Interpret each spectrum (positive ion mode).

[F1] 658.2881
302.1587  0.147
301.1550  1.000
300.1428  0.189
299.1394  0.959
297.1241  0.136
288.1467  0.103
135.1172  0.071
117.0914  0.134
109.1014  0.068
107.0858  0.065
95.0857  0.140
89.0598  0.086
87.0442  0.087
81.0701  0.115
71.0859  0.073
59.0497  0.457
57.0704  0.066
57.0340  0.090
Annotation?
Tentative composition C35H40N5O8+. Another ion of the same compound would help confirm this. Eluted at 6.0 min.
Peak formulas, by exact mass: 57.0340 C3H5O+ | 57.0704 C4H9+ | 59.0497 C3H7O+ | 71.0859 C5H11+ | 81.0701 C6H9+ | 87.0442 C4H7O2+ | 95.0857 C7H11+ | 107.0858 C8H11+ | 109.1014 C8H13+ | 117.0914 C6H13O2+ | 135.1172 C10H15+ | 288.1467 C14H18N5O2+ | 297.1241 C17H17N2O3+ | 299.1394 C17H19N2O3+ | 301.1550 C17H21N2O3+

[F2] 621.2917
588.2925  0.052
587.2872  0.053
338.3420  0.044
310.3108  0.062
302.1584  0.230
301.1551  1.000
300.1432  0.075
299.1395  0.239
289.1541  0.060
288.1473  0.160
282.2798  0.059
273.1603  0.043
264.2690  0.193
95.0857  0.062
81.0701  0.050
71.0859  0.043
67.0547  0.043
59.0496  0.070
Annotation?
Tentative composition C33H41N4O8+. Class: Tetrapyrroles and derivatives. Eluted at 6.1 min.
Peak formulas, by exact mass: 59.0496 C3H7O+ | 67.0547 C5H7+ | 71.0859 C5H11+ | 81.0701 C6H9+ | 95.0857 C7H11+ | 273.1603 C16H21N2O2+ | 288.1473 C16H20N2O3+• | 299.1395 C17H19N2O3+ | 301.1551 C17H21N2O3+

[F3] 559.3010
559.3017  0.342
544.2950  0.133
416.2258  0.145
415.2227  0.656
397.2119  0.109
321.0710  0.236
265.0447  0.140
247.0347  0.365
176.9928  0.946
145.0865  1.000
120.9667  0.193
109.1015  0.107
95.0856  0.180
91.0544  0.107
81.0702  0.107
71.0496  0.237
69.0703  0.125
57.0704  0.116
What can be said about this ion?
Small ions: 145.0865 C7H13O3+, 109.1015 C8H13+, 95.0856 C7H11+, 91.0544 C7H7+, 81.0702 C6H9+, 71.0496 C4H7O+, 69.0703 C5H9+, 57.0704 C4H9+. Formula: undetermined. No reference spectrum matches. Eluted at 6.1 min.

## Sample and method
Source: Mus musculus
Mass spectrometer: Q Exactive
Material: feces
Dataset: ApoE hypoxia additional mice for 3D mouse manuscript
Keywords: bile acids, murine
Accession: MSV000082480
